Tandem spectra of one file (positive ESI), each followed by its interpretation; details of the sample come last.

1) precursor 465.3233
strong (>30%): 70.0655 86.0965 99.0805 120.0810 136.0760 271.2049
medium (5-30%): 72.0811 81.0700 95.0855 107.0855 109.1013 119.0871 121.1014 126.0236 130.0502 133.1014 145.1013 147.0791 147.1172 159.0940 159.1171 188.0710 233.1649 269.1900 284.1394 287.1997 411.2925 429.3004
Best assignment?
Neutral losses: 2 H2O to 429.3004, 3 H2O to 411.2925. Fragments with one fitting formula: 159.1171 C12H15+, 147.1172 C11H15+, 145.1013 C11H13+, 133.1014 C10H13+, 130.0502 C5H8NO3+, 120.0810 C8H10N+, 109.1013 C8H13+, 107.0855 C8H11+, 95.0855 C7H11+, 86.0965 C5H12N+, 81.0700 C6H9+, 72.0811 C4H10N+, 70.0655 C4H8N+. Possible markers: 120.0810 (phenylalanine immonium), 86.0965 (leucine or isoleucine immonium), 70.0655 (proline immonium). No confident formula. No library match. Elutes at 3.2 min.

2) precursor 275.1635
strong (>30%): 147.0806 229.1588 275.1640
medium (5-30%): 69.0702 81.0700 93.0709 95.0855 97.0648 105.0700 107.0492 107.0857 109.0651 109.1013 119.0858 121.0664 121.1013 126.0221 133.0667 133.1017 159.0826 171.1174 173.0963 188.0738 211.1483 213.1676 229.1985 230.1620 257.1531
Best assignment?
[M+H]+ of C17H22O3; best candidate, uncertain: Podocarpic acid, CC1(C(=O)O)CCCC2(C)c3cc(O)ccc3CCC12. Elutes at 3.2 min.
Structure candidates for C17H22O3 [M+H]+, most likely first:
  Podocarpic acid, CC1(C(=O)O)CCCC2(C)c3cc(O)ccc3CCC12: 0.55
  13-Hydroxy-8,11,13-podocarpatrien-18-oic acid, CC1(C(=O)O)CCCC2(C)c3ccc(O)cc3CCC12: 0.16
  not listed: 0.29
Peak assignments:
  275.1640: C17H23O3+ (precursor)
  257.1531: C17H21O2+ loss of H2O
  229.1588: C16H21O+ loss of CH2O2
  211.1483: C16H19+ loss of CH2O2 + H2O
  173.0963: C12H13O+
  171.1174: C13H15+
  147.0806: C10H11O+
  133.1017: C10H13+
  119.0858: C9H11+
  109.1013: C8H13+
  109.0651: C7H9O+
  107.0857: C8H11+
  107.0492: C7H7O+
  105.0700: C8H9+
  97.0648: C6H9O+
  95.0855: C7H11+
  93.0709: C7H9+
  81.0700: C6H9+
  69.0702: C5H9+

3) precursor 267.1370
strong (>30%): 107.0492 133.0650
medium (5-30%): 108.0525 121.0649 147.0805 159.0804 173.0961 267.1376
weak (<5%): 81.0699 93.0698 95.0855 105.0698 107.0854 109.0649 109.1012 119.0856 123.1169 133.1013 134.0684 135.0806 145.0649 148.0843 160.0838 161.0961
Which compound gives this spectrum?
C18H19O2+; most likely C18H18O2 as [M+H]+. No structure assigned. Elutes at 3.3 min.
Structure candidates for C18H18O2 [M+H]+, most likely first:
  4b,5,6,10b,11,12-hexahydrochrysene-2,8-diol, Oc1ccc2c(c1)CCC1c3ccc(O)cc3CCC21: 0.08
  Oc1ccc2c(c1)CCC1(C2)Cc2ccc(O)cc2C1: 0.05
  Oc1ccc2c(c1)CC1(CC2)Cc2ccc(O)cc2C1: 0.04
  not listed: 0.83
Peak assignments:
  267.1376: C18H19O2+ (precursor)
  173.0961: C12H13O+ loss of C6H6O
  159.0804: C11H11O+
  147.0805: C10H11O+
  135.0806: C9H11O+
  133.0650: C9H9O+
  121.0649: C8H9O+
  107.0492: C7H7O+

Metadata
Sample origin: Mus musculus
Acquired on: Q-Exactive
Preparation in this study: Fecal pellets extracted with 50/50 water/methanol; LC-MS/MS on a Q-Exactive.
Sample metadata: treatment: room air control; material: feces; cage: 12; medium: high-fat diet; genotype: LDLR knockout; dose: 4 weeks; extract: 50/50 water/methanol; time: collection 4; setting: On counter; latitude and longitude as deposited: 32.84 N, 117.26 W
Dataset: Mouse Fecal Metabolites
MassIVE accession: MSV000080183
